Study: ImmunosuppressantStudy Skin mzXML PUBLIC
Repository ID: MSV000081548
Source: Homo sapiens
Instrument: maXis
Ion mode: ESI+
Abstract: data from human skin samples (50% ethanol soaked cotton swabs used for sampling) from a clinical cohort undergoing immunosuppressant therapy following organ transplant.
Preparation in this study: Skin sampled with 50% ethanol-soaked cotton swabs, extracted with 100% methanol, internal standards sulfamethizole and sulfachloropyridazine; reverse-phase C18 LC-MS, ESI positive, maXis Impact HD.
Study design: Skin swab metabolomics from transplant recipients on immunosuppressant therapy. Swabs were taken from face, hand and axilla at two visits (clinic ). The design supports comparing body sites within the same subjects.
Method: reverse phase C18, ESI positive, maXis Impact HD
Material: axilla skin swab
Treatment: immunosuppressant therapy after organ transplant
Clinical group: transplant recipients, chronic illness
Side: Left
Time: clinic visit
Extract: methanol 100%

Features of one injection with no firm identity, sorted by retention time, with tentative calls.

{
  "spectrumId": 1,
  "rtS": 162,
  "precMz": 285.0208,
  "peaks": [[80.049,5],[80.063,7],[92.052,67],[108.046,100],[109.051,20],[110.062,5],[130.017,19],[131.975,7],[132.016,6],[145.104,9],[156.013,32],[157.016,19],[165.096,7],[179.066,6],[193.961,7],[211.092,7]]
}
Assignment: [M+H]+ of C10H9ClN4O2S, probably Sulfachloropyridazine, Nc1ccc(S(=O)(=O)Nc2ccc(Cl)nn2)cc1.

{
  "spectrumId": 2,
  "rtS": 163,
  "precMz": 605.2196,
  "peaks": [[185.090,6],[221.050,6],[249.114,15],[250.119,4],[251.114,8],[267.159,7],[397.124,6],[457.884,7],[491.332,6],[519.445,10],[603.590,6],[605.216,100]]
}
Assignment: Ion formula probably C28H38NaO13+.

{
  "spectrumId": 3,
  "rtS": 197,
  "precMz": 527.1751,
  "peaks": [[111.048,5],[125.060,9,"C7H9O2+"],[127.038,5],[139.040,7,"C7H7O3+"],[140.045,6],[142.027,6],[153.055,28,"C8H9O3+"],[154.063,5],[173.082,5,"C8H13O4+"],[181.050,100,"C9H9O4+"],[182.054,8],[185.080,36,"C9H13O4+"],[199.058,13],[207.078,4],[231.083,6],[268.061,6],[270.148,5],[299.117,5],[325.088,9],[326.101,11,"C15H18O8+•"],[447.187,6],[512.934,5]]
}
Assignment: [M+H]+ of C24H30O13; a weak lead is COc1cc(C(=O)OCC2OC(Oc3cc(OC)c(OC)c(OC)c3)C(O)C(O)C2O)cc(OC)c1O or something close to it.
Ranked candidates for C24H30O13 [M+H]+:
COc1cc(C(=O)OCC2OC(Oc3cc(OC)c(OC)c(OC)c3)C(O)C(O)C2O)cc(OC)c1O: 0.12
COc1cc(OC)c(OC2OC(COC(=O)c3cc(OC)c(O)c(OC)c3)C(O)C(O)C2O)c(OC)c1 (in silico): 0.04
something else: 0.84

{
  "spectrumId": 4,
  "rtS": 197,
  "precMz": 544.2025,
  "peaks": [[126.062,8],[140.068,7],[153.054,14,"C8H9O3+"],[155.068,6],[177.110,9],[180.968,8],[181.012,5],[181.049,100,"C9H9O4+"],[182.054,15],[185.050,7],[185.086,17],[199.061,10,"C9H11O5+"],[319.202,7],[345.241,8],[402.115,9],[478.876,9]]
}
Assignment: Ion formula probably C24H34NO13+. A better scan would help confirm this.

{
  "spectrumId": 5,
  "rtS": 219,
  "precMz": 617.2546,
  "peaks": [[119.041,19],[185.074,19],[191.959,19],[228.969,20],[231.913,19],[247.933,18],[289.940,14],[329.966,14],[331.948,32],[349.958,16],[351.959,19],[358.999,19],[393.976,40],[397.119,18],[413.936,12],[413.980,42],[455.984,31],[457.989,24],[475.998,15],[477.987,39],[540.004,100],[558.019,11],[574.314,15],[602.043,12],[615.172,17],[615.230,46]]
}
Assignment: Ion formula probably C30H42NaO12+. A better scan would help confirm this. Some main peaks are unassigned, so the spectrum may be mixed.

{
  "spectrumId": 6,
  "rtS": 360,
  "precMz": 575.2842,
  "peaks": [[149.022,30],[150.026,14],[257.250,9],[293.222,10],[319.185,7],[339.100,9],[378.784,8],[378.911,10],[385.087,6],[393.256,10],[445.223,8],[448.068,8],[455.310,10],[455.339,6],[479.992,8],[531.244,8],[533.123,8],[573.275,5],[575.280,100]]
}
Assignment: Ion formula probably C29H44NaO10+. A better scan would help confirm this.

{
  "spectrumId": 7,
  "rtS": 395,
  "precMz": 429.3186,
  "peaks": [[95.087,4],[98.984,2],[110.107,2],[111.083,2],[111.118,2],[112.083,2],[121.104,2],[123.117,3,"C9H15+"],[135.112,1],[141.175,2],[191.184,2],[211.043,2],[225.185,2],[247.242,3],[255.098,2],[309.279,60,"C20H37O2+"],[310.250,2],[310.284,17],[311.287,3],[312.294,3],[391.812,2],[429.318,100,"C22H46NaO6+ precursor"]]
}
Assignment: [M+Na]+ of C22H46O6; a weak lead is Laureth-5, CCCCCCCCCCCCOCCOCCOCCOCCOCCO or something close to it. Class: Organooxygen compounds. This ion alone may not settle the call.

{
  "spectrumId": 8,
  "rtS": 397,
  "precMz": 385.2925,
  "peaks": [[135.046,6],[190.964,7],[197.086,8],[243.947,7],[283.263,8,"C18H35O2+"],[297.279,60,"C19H37O2+ (loss of CH5NaO3)"],[298.282,13],[309.282,6],[324.322,5],[383.417,6],[385.292,100,"C20H42NaO5+ precursor"]]
}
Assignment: Likely 3,6,9,12-Tetraoxatetracosan-1-ol, CCCCCCCCCCCCOCCOCCOCCOCCO or a close isomer (C20H42O5, [M+Na]+). Class: Organooxygen compounds. This ion alone may not settle the call.

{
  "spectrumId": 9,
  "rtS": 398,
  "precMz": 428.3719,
  "peaks": [[79.057,3],[85.104,2],[95.069,2],[95.089,4],[107.084,3],[109.084,2],[117.070,2],[119.089,3],[120.102,3],[121.103,2],[123.042,3],[135.002,3],[147.124,3],[209.077,3],[227.179,3],[247.246,2],[285.119,2],[297.291,3],[309.278,100,"C20H37O2+"],[310.281,16],[311.252,4],[311.293,45,"C20H39O2+"],[312.297,6],[411.232,3],[428.370,4,"C25H50NO4+ precursor"]]
}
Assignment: Ion formula probably C25H50NO4+. A better scan would help confirm this.
Ranked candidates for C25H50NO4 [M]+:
CCCCCCCCC=CCCCCCCCC(=O)OCC[N+](C)(CCO)CCO: 0.25
CCCCCCCCC=CCCCCCCCC(=O)OCC[N+](C)(C)CC(O)CO: 0.03
something else: 0.72

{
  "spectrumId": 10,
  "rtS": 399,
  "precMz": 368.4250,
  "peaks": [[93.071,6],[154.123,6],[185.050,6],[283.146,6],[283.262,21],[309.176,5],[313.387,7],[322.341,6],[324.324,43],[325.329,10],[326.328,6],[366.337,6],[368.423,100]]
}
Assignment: Ion formula probably C25H54N+.

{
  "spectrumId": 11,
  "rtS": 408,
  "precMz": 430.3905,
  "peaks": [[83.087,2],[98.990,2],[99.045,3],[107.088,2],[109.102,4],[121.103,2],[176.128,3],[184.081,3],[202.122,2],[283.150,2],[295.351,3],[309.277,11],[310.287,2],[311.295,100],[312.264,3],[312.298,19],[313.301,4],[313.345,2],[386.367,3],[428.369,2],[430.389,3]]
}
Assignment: Formula candidates: C25H52NO4+ 0.46.

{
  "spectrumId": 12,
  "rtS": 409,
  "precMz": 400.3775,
  "peaks": [[81.065,1],[87.044,3],[95.085,3],[96.089,1],[97.102,1],[99.045,2],[111.119,1],[123.081,1],[125.098,1],[149.126,1],[152.966,1],[169.083,1],[223.026,1],[296.296,1],[297.273,1],[309.280,24],[310.283,10],[311.294,100,"C20H39O2+ (loss of C4H11NO)"],[311.360,1],[312.297,17],[313.301,1],[343.235,2],[398.361,2],[400.377,6,"C24H50NO3+ precursor"]]
}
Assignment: Ion formula probably C24H50NO3+. A better scan would help confirm this.

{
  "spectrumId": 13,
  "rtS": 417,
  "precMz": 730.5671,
  "peaks": [[59.050,4],[87.046,5],[88.050,4],[97.104,4],[101.097,5,"C6H13O+"],[115.076,7,"C6H11O2+"],[115.112,46,"C7H15O+"],[117.091,39,"C6H13O2+"],[133.087,5,"C6H13O3+"],[135.102,7,"C6H15O3+"],[158.124,5],[159.137,7,"C9H19O2+"],[164.018,4],[173.155,100],[174.158,14],[177.137,4],[217.178,4],[231.197,26,"C13H27O3+"],[233.174,16,"C12H25O4+"],[249.211,5],[251.012,4],[251.185,4,"C12H27O5+"],[290.240,10],[305.234,4,"C16H33O5+"],[309.223,7,"C22H29O+"],[323.336,4],[343.228,5,"C22H31O3+"],[347.279,5,"C19H39O5+"],[439.268,5],[467.364,4],[469.354,5],[614.911,4],[713.538,4],[714.543,4],[727.411,4],[730.561,25,"C37H80NO12+ precursor"]]
}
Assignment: Likely formula C37H76O12 ([M+NH4]+, ion C37H80NO12+).
Ranked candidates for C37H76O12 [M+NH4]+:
CCCCOCC(C)OCC(C)OCC(C)OCC(C)OCC(C)OCC(C)OCC(C)OCC(C)OCC(C)OCC(C)OCC(C)O: 0.38
CCCCOC(C)COC(C)COC(C)COC(C)COC(C)COC(C)COC(C)COC(C)COC(C)COC(C)COC(C)CO: 0.13
CCCCOCCCOCCCOCCCOCCCOCCCOCCCOCCCOCCCOCCCOCCCOCCCO: 0.03
something else: 0.46

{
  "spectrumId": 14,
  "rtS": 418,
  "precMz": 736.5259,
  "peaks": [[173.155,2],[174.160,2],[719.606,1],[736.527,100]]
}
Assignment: Ion formula probably C42H75NO7P+. A better scan would help confirm this.

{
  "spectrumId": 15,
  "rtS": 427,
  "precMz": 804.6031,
  "peaks": [[87.045,8,"C4H7O2+"],[89.061,40],[90.063,7],[97.101,8,"C7H13+"],[111.118,16],[117.091,12,"C6H13O2+"],[127.152,7],[131.076,9],[133.087,100,"C6H13O3+"],[134.090,12],[141.090,7,"C8H13O2+"],[156.187,13],[161.120,10,"C11H15N+•"],[175.098,11,"C11H13NO+•"],[177.114,42,"C11H15NO+•"],[178.117,16],[179.125,7],[183.091,8],[197.227,28,"C14H29+"],[198.224,9],[223.156,8,"C10H23O5+"],[239.126,7],[242.274,7],[285.277,21],[309.193,12,"C17H27NO4+•"],[329.306,19,"C20H41O3+"],[353.217,11,"C16H33O8+"],[381.288,8],[406.894,7],[553.893,7],[587.341,7],[591.362,8,"C26H55O14+"],[616.443,7],[787.580,24,"C40H83O14+ (loss of NH3)"],[788.581,10],[804.600,45,"C40H86NO14+ precursor"]]
}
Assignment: Ion formula probably C40H86NO14+. A better scan would help confirm this.

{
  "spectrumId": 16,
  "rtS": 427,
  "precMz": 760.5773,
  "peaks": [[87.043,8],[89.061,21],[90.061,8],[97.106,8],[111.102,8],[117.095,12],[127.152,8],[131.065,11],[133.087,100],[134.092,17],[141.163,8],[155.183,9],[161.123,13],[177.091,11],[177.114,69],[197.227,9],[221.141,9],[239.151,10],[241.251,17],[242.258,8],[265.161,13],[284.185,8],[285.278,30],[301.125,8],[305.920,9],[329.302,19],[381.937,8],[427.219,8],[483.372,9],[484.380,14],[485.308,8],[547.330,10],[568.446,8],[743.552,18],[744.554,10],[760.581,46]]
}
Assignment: Ion formula probably C38H82NO13+. A better scan would help confirm this.
